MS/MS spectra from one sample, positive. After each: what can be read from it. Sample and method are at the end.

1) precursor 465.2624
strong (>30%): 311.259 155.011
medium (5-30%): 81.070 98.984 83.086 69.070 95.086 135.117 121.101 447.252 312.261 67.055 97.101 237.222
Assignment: A weak lead: LPG 16:1, C22H43O9P, [M+H-H2O]+. Retention time: 358 s.
Peak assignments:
67.055 C5H7+
69.070 C5H9+
81.070 C6H9+
83.086 C6H11+
95.086 C7H11+
97.101 C7H13+
98.984 H4O4P+
121.101 C9H13+
135.117 C10H15+
155.011 C3H8O5P+
237.222 C16H29O+
311.259 C19H35O3+
447.252 C22H40O7P+ loss of H2O

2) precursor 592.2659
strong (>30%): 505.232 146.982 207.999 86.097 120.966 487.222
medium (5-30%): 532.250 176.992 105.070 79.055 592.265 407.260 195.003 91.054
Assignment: A weak lead: LPS 22:6, C28H44NO9P, [M+Na]+. Retention time: 358 s.
Peak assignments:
79.055 C6H7+
86.097 C5H12N+
91.054 C7H7+
105.070 C8H9+
146.982 C2H5NaO4P+
176.992 C3H7NaO5P+
195.003 C3H9NaO6P+
207.999 C3H8NNaO6P+
407.260 C27H35O3+
487.222 C25H37NaO6P+
505.232 C25H39NaO7P+ loss of C3H5NO2
592.265 C28H44NNaO9P+ (precursor)

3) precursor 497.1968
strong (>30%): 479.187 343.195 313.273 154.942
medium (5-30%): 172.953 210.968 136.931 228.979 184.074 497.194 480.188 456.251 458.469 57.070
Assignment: Precursor loses H2O to 479.187. Fragments with one fitting formula: 57.070 C4H9+. Retention time: 359 s.

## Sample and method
Organism: Mus musculus
MS platform: Q Exactive
Study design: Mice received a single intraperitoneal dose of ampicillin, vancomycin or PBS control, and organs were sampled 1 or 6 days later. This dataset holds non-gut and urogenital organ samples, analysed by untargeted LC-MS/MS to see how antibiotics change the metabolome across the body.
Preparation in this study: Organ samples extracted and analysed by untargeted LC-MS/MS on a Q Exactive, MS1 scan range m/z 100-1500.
Sex: female
Material: lung
Dataset: ABX 3D Mouse Plates 22-28
Keywords: 3DMouse
Accession: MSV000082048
